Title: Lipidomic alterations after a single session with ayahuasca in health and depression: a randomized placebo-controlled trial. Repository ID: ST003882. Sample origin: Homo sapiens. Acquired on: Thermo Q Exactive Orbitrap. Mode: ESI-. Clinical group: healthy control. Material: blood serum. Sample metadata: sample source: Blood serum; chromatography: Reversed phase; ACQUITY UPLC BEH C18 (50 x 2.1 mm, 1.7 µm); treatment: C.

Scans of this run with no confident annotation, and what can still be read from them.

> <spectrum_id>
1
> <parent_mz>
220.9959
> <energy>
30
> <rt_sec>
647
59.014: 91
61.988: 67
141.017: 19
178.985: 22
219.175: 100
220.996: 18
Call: Mass differences fit C2H2O to 178.985. Small ions: 59.014 C2H3O2-.

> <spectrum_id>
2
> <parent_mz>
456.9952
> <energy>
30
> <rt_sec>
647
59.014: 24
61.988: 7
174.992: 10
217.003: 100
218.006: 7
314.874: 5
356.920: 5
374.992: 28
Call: Reads as metal adduct ion.

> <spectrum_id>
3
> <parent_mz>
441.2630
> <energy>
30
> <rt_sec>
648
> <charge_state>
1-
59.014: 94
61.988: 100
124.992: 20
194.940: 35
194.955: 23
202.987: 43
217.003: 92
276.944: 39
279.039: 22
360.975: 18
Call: Small ions: 59.014 C2H3O2-.

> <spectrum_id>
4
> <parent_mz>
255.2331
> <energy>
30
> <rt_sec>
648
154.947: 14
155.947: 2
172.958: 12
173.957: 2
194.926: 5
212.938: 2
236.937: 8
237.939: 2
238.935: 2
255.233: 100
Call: The ion is C16H31O2-.

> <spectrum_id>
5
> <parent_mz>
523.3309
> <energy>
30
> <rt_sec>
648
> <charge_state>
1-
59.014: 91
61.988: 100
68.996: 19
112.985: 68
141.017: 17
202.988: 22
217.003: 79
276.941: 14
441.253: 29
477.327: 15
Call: Small ions: 59.014 C2H3O2-.

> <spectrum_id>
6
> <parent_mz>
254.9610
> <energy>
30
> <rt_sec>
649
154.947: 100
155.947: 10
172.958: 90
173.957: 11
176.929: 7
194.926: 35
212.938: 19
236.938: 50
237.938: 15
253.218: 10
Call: Reads as inorganic or metal-containing ion. The spectrum may be mixed.

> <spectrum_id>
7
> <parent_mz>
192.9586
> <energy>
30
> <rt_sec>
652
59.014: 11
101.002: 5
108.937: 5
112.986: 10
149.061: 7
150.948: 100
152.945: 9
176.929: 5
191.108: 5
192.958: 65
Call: Likely calcium adduct ion: CaC4H6O4Cl-.

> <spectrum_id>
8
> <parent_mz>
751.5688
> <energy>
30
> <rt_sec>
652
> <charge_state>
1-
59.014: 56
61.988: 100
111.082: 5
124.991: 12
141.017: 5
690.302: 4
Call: Small ions: 111.082 C7H11O-, 59.014 C2H3O2-.

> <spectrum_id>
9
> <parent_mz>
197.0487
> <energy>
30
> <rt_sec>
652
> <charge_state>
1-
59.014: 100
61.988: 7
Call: Small ions: 59.014 C2H3O2-. Formula candidates: C6H13O5S- 0.93. Top candidate: [M-H]- of C6H14O5S.

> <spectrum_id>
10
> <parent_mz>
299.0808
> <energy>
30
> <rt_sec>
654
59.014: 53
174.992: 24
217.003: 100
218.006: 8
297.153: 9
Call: Small ions: 59.014 C2H3O2-. Formula candidates: C10H19O8S- 0.30. The spectrum may be mixed.

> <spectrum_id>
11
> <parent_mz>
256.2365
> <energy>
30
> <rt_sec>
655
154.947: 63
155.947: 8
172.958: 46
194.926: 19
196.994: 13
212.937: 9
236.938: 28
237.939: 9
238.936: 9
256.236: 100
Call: The ion is C16H31O2-. What was isolated is the M+1 isotope of that ion.

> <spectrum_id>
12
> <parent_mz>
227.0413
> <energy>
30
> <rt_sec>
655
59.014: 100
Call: Small ions: 59.014 C2H3O2-. Formula candidates: C6H11O9- 0.47; C7H15O4S2- 0.26.

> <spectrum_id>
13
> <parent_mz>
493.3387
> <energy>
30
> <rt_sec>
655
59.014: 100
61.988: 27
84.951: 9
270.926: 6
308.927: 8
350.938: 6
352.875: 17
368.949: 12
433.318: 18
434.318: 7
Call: Small ions: 59.014 C2H3O2-. The spectrum may be mixed.

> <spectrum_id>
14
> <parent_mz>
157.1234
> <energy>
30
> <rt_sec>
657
59.014: 66 [C2H3O2- (loss of C7H14)]
73.029: 7 [C3H5O2- (loss of C6H12)]
97.066: 3 [C6H9O- (loss of C3H8O)]
100.934: 23
113.061: 11 [C6H9O2- (loss of C3H8)]
113.926: 4
115.921: 49
157.123: 100 [C9H17O2- precursor]
Call: Ion C9H17O2-, likely [M-H]- of C9H18O2; structure open.

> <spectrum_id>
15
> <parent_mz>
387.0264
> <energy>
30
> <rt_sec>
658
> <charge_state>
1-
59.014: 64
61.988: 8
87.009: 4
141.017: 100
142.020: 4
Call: Likely salt cluster ion: C10H15O10Na4-.

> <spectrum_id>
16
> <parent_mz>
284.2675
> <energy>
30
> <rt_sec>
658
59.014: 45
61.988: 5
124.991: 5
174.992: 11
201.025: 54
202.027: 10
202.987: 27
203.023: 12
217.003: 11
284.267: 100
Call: The ion is C18H35O2-. What was isolated is the M+1 isotope of that ion.

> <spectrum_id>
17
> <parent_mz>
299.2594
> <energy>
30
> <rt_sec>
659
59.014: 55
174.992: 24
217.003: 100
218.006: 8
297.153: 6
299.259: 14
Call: Best ion formula, uncertain: C18H35O3-. Some main peaks are unassigned, so the spectrum may be mixed. The spectrum may be mixed.

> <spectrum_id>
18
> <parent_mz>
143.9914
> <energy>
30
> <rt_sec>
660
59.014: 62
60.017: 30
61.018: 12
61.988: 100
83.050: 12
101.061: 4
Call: Likely salt cluster ion: C2H3NO5Na-.

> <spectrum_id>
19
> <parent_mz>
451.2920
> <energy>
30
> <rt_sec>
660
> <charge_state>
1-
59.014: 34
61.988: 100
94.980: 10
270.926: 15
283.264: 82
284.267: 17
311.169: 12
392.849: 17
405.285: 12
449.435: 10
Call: Mass differences fit CH2O2 to 405.285. Small ions: 59.014 C2H3O2-. Formula candidates: C23H39N4O5- 0.11.

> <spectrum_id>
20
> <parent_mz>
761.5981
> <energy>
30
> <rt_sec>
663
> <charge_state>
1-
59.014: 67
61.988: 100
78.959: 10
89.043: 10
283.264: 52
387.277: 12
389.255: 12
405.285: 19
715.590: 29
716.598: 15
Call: Small ions: 59.014 C2H3O2-.

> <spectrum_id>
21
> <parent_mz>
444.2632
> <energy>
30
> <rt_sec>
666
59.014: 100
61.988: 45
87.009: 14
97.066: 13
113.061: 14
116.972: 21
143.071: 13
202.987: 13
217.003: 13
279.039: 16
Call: Small ions: 143.071 C7H11O3-, 113.061 C6H9O2-, 97.066 C6H9O-, 87.009 C3H3O3-, 59.014 C2H3O2-.

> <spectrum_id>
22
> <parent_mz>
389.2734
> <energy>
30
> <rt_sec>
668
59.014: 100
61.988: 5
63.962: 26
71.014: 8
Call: Small ions: 71.014 C3H3O2-, 59.014 C2H3O2-. Formula candidates: C21H41O4S- 0.41. The spectrum may be mixed.

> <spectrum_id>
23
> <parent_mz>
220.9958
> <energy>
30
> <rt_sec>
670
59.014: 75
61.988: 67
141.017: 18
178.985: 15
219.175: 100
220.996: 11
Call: Mass differences fit C2H2O to 178.985. Small ions: 59.014 C2H3O2-.

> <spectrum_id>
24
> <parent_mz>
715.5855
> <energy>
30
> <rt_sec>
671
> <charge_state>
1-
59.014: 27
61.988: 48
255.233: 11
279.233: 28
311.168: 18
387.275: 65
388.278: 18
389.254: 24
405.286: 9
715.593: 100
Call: Small ions: 59.014 C2H3O2-. Formula candidates: C40H79N2O8- 0.39.

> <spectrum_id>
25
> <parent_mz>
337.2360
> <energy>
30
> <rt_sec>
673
59.014: 20 [C2H3O2-]
172.958: 12
183.012: 15
194.940: 9
241.217: 9 [C15H29O2- (loss of C3H5NaO2)]
254.907: 28
254.946: 8
255.233: 100 [C16H31O2- (loss of C2H3NaO2)]
256.237: 17
337.240: 13 [C18H34NaO4- precursor]
Call: Best ion formula, uncertain: C18H34NaO4-. This ion alone may not settle the call.

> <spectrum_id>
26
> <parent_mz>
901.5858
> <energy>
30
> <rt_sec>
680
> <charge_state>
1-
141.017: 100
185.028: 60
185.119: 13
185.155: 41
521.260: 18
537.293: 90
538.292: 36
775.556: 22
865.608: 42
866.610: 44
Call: Mass differences fit HCl to 865.608.

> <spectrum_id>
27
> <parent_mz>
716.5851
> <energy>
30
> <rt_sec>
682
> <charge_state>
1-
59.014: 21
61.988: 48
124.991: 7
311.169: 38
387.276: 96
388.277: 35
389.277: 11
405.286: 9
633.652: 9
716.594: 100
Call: Small ions: 59.014 C2H3O2-. Formula candidates: C44H78NO6- 0.47.

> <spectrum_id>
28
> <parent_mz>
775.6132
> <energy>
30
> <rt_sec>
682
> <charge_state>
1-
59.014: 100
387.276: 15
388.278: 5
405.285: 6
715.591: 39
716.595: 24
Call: Mass differences fit C2H4O2 to 715.591. Small ions: 59.014 C2H3O2-.

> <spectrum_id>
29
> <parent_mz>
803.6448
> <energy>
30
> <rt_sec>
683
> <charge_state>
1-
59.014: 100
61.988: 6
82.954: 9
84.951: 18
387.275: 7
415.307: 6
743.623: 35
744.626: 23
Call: Mass differences fit C2H4O2 to 743.623. Small ions: 59.014 C2H3O2-.

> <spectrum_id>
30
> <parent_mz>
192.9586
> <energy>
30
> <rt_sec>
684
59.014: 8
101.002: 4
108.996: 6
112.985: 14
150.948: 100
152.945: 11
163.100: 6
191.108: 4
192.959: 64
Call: Likely calcium adduct ion: CaC4H6O4Cl-.
